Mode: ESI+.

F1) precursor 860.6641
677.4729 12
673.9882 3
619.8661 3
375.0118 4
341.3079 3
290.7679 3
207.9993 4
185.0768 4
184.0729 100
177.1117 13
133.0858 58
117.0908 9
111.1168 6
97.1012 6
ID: By mass alone: 133.0858 C6H13O3+, 111.1168 C8H15+, 97.1012 C7H13+. Often a marker: 133.0858 (polyethylene glycol unit); isomers are possible. No formula scored well. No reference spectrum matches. Eluted at 30.4 min.

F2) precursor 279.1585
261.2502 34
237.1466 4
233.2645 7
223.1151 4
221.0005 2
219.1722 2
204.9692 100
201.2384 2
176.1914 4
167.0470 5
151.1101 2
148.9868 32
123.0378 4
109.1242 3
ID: Composition C16H23O4+; not identified further. This scan alone may not settle the call. Some main peaks are unassigned, so the spectrum may be mixed. Eluted at 31.8 min.

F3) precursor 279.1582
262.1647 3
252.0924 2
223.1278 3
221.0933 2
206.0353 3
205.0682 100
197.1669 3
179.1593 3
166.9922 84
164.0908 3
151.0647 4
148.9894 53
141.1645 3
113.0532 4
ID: Composition C16H23O4+; not identified further. This scan alone may not settle the call. Some main peaks are unassigned, so the spectrum may be mixed. Eluted at 33.9 min.

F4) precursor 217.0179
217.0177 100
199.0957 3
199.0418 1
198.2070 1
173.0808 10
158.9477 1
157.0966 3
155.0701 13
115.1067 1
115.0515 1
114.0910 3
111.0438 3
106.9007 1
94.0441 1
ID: By mass alone: 111.0438 C6H7O2+. No formula scored well. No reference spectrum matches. Eluted at 31.8 min.

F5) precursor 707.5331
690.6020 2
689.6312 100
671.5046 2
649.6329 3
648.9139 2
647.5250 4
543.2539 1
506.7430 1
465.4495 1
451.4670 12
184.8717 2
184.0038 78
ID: Best ion formula, uncertain: C37H76N2O8P+. This scan alone may not settle the call. Some main peaks are unassigned, so the spectrum may be mixed. Eluted at 31.6 min.

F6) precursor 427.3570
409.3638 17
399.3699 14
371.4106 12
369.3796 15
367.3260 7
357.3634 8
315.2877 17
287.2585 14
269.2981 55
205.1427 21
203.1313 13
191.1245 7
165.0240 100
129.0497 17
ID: Best ion formula, uncertain: C29H47O2+. This scan alone may not settle the call. Some main peaks are unassigned, so the spectrum may be mixed. Eluted at 30.8 min.

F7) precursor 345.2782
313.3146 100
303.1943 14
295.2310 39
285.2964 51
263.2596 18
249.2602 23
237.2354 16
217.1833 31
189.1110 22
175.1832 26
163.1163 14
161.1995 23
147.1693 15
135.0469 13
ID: Composition C23H37O2+; not identified further. This scan alone may not settle the call. Some main peaks are unassigned, so the spectrum may be mixed. Eluted at 33.6 min.

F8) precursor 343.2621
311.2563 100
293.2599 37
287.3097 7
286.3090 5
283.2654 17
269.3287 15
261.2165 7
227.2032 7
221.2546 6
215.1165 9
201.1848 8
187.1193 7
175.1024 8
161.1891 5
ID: Composition C23H35O2+; not identified further. This scan alone may not settle the call. Some main peaks are unassigned, so the spectrum may be mixed. Eluted at 30.5 min.

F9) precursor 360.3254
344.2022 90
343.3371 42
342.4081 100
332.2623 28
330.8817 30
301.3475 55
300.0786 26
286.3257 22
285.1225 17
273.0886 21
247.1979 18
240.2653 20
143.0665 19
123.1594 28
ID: Composition C24H42NO+; not identified further. This scan alone may not settle the call. Some main peaks are unassigned, so the spectrum may be mixed. Eluted at 33.3 min.

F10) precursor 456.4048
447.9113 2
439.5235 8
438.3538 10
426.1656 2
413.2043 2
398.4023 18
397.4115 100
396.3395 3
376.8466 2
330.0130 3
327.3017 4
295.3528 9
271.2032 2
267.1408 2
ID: Best ion formula, uncertain: C27H54NO4+. This scan alone may not settle the call. Some main peaks are unassigned, so the spectrum may be mixed. Eluted at 31.6 min.

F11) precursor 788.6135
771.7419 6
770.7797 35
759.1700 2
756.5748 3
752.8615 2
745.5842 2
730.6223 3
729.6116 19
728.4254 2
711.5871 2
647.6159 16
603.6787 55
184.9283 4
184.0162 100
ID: Tentatively the lipid PC 36:1 (C44H86NO8P, [M+H]+). Eluted at 33.9 min.
Assigned peaks: 184.0162 = C7H7NO3P+; 603.6787 = C43H87+

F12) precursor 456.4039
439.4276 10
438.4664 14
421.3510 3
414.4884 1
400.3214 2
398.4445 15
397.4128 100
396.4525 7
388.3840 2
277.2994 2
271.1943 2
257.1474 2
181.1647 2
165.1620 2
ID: Best ion formula, uncertain: C27H54NO4+. This scan alone may not settle the call. Some main peaks are unassigned, so the spectrum may be mixed. Eluted at 32.5 min.

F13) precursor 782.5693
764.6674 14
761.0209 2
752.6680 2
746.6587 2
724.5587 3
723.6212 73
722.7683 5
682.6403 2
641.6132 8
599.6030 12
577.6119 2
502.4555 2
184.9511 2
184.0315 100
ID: Tentatively the lipid PC 36:4 (C44H80NO8P, [M+H]+). Eluted at 31.0 min.

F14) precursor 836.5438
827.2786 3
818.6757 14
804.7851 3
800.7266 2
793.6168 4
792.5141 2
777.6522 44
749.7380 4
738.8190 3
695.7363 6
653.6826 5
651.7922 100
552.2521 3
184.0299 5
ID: Composition C46H79NO10P+; not identified further. This scan alone may not settle the call. Some main peaks are unassigned, so the spectrum may be mixed. Eluted at 34.0 min.

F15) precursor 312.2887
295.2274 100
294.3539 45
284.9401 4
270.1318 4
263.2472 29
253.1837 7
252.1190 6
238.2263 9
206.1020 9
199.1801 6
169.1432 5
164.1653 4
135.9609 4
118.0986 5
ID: Best ion formula, uncertain: C19H38NO2+. Some main peaks are unassigned, so the spectrum may be mixed. Eluted at 33.6 min.

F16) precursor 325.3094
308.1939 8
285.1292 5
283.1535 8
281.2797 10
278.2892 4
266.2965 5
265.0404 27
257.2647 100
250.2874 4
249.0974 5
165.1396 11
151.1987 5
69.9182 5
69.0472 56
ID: Best ion formula, uncertain: C21H41O2+. This scan alone may not settle the call. Some main peaks are unassigned, so the spectrum may be mixed. Eluted at 34.0 min.

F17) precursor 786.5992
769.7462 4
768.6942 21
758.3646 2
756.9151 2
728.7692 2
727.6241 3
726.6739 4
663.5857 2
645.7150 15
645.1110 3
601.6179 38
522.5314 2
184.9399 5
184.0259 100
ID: Best ion formula, uncertain: C44H85NO8P+. Eluted at 34.2 min.

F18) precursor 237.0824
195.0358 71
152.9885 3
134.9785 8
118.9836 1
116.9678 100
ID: Reads as calcium adduct ion (CaC8H21O3S+). Eluted at 31.7 min.

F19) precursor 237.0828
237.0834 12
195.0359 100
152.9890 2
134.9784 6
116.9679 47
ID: Reads as calcium adduct ion (CaC8H21O3S+). Eluted at 30.5 min.

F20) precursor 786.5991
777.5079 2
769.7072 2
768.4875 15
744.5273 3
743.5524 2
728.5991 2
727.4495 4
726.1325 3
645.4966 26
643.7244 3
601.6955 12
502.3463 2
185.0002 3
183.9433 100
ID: Best ion formula, uncertain: C44H85NO8P+. Some main peaks are unassigned, so the spectrum may be mixed. Eluted at 32.2 min.

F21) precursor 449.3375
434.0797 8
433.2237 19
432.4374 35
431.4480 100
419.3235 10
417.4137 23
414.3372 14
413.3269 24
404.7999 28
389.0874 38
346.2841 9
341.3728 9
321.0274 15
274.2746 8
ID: Best ion formula, uncertain: C29H46NaO2+. This ion alone may not settle the call. Some main peaks are unassigned, so the spectrum may be mixed. Eluted at 30.8 min.

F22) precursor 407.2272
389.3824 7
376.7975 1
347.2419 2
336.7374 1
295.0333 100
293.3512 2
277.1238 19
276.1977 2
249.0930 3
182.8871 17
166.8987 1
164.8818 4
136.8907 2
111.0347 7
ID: Composition C20H39O4S2+; not identified further. This scan alone may not settle the call. Some main peaks are unassigned, so the spectrum may be mixed. Eluted at 30.7 min.

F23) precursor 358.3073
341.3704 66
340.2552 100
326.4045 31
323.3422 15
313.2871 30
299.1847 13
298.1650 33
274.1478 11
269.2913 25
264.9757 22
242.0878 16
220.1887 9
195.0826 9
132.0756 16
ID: Best ion formula, uncertain: C22H41NNaO+. This ion alone may not settle the call. Some main peaks are unassigned, so the spectrum may be mixed. Eluted at 31.6 min.

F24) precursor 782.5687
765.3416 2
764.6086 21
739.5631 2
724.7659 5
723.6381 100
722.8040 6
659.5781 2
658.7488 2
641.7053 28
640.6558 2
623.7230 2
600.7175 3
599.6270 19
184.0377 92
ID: Best ion formula, uncertain: C44H81NO8P+. Some main peaks are unassigned, so the spectrum may be mixed. Eluted at 32.1 min.

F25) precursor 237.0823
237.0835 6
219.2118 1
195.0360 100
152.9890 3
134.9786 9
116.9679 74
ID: Reads as calcium adduct ion (CaC8H21O3S+). Eluted at 32.6 min.

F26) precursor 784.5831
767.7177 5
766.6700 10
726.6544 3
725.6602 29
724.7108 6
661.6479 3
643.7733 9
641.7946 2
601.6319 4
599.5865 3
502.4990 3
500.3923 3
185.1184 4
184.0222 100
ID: Best ion formula, uncertain: C44H83NO8P+. Eluted at 32.3 min.

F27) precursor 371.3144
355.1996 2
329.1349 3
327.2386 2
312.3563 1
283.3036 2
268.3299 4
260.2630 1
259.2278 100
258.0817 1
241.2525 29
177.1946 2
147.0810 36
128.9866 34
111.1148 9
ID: Best ion formula, uncertain: C22H43O4+. Eluted at 32.9 min.
Assigned peaks: 147.0810 = C10H11O+; 241.2525 = C16H33O+; 259.2278 = C15H31O3+

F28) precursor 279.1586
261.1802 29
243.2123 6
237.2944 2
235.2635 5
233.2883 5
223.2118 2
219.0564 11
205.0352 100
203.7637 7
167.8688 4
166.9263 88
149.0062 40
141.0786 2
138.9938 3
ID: Composition C16H23O4+; not identified further. This scan alone may not settle the call. Some main peaks are unassigned, so the spectrum may be mixed. Eluted at 32.8 min.

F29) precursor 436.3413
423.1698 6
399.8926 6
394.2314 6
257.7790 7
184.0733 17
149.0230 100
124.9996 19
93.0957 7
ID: Best ion formula, uncertain: C26H46NO4+. Eluted at 32.0 min.
Assigned peaks: 149.0230 = C8H5O3+; 184.0733 = C9H12O4+•

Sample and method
Sample origin: Papio anubis
Instrument: LTQ Orbitrap Velos (Thermo Scientific)
Material: fetal cardiac tissue
Project: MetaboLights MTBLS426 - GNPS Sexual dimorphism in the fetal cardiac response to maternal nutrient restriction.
